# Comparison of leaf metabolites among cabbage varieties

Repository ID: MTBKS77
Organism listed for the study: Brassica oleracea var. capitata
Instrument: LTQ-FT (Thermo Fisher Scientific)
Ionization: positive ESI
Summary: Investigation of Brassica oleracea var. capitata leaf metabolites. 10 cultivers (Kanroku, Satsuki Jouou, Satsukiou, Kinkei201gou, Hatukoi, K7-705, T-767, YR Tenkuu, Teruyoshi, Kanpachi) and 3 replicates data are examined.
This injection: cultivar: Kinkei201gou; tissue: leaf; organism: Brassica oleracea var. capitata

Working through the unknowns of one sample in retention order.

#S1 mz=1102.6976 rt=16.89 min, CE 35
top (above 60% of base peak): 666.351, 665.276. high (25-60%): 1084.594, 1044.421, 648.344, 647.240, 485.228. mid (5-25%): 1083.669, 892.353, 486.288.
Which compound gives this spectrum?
[M+H]+ of C60H92N8O11; a weak lead is Aureobasidin A, CCC(C)C1NC(=O)C2CCCN2C(=O)C(Cc2ccccc2)N(C)C(=O)C(Cc2ccccc2)NC(=O)C(C(C)C)N(C)C(=O)C(C(C)CC)OC(=O)C(C(C)(C)O)N(C)C(=O)C(CC(C)C)NC(=O)C(C(C)C)N(C)C1=O or something close to it. The selected precursor is its M+1 isotope peak. Confidence 0.52.

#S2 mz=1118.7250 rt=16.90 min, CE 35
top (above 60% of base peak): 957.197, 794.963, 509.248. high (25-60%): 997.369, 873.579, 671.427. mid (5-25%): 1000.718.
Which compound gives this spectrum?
Best ion formula, uncertain: C60H96N9O11+. Another ion of the same compound would help confirm this. Some main peaks are unassigned, so the spectrum may be mixed.

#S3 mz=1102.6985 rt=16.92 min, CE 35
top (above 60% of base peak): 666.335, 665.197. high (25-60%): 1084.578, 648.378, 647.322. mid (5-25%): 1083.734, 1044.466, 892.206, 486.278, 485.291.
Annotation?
[M+H]+ of C60H92N8O11; a weak lead is Aureobasidin A, CCC(C)C1NC(=O)C2CCCN2C(=O)C(Cc2ccccc2)N(C)C(=O)C(Cc2ccccc2)NC(=O)C(C(C)C)N(C)C(=O)C(C(C)CC)OC(=O)C(C(C)(C)O)N(C)C(=O)C(CC(C)C)NC(=O)C(C(C)C)N(C)C1=O or something close to it. The selected precursor is its M+1 isotope peak. Confidence 0.52.

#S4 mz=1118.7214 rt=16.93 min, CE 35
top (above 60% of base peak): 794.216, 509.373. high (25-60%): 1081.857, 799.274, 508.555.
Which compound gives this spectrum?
Best ion formula, uncertain: C60H96N9O11+. Another ion of the same compound would help confirm this. Some main peaks are unassigned, so the spectrum may be mixed.

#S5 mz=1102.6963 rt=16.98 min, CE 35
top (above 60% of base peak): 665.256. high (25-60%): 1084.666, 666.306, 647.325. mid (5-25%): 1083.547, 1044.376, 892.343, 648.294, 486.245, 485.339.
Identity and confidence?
[M+H]+ of C60H92N8O11; a weak lead is Aureobasidin A, CCC(C)C1NC(=O)C2CCCN2C(=O)C(Cc2ccccc2)N(C)C(=O)C(Cc2ccccc2)NC(=O)C(C(C)C)N(C)C(=O)C(C(C)CC)OC(=O)C(C(C)(C)O)N(C)C(=O)C(CC(C)C)NC(=O)C(C(C)C)N(C)C1=O or something close to it. The selected precursor is its M+1 isotope peak. Confidence 0.52.

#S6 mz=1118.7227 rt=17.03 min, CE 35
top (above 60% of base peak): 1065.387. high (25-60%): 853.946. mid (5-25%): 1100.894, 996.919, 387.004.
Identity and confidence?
Best ion formula, uncertain: C60H96N9O11+. Another ion of the same compound would help confirm this. Some main peaks are unassigned, so the spectrum may be mixed.

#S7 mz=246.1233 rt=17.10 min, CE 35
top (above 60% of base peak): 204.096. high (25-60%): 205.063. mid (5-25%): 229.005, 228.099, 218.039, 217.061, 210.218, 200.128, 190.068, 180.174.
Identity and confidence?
Best ion formula, uncertain: C13H16N3O2+. This scan alone may not settle the call. Some main peaks are unassigned, so the spectrum may be mixed.

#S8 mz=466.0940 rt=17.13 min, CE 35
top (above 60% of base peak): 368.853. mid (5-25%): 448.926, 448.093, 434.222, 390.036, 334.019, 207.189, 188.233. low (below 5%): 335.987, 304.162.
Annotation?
Likely inorganic or metal-containing ion. This scan alone may not settle the call. Confidence 0.77.

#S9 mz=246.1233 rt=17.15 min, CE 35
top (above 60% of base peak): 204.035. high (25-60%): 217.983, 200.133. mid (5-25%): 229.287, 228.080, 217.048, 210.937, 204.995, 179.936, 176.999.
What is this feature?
Best ion formula, uncertain: C13H16N3O2+. This scan alone may not settle the call. Some main peaks are unassigned, so the spectrum may be mixed.

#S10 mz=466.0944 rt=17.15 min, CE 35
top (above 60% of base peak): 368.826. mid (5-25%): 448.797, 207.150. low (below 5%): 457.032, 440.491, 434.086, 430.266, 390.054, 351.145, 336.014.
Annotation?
Likely inorganic or metal-containing ion. This scan alone may not settle the call. Confidence 0.78.

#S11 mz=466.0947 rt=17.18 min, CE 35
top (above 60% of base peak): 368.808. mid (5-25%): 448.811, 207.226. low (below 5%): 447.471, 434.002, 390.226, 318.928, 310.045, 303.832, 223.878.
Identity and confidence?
Likely inorganic or metal-containing ion. Confidence 0.65.

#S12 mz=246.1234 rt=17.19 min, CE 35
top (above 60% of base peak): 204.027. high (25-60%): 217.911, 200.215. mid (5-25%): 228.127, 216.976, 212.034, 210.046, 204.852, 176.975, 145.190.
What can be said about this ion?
Best ion formula, uncertain: C13H16N3O2+. This scan alone may not settle the call. Some main peaks are unassigned, so the spectrum may be mixed.

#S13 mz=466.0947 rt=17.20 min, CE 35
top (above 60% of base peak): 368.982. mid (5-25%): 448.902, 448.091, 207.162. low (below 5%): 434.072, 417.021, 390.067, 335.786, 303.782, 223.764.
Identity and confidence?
Likely inorganic or metal-containing ion. This scan alone may not settle the call. Confidence 0.78.

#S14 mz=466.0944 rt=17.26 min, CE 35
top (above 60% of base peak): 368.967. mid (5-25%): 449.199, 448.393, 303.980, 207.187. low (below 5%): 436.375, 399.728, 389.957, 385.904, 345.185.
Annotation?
Likely inorganic or metal-containing ion. This scan alone may not settle the call. Confidence 0.78.

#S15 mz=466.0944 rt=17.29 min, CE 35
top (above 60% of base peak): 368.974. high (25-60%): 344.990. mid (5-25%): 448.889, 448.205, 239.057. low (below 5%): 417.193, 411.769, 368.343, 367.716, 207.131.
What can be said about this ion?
Likely inorganic or metal-containing ion. This scan alone may not settle the call. Confidence 0.78.
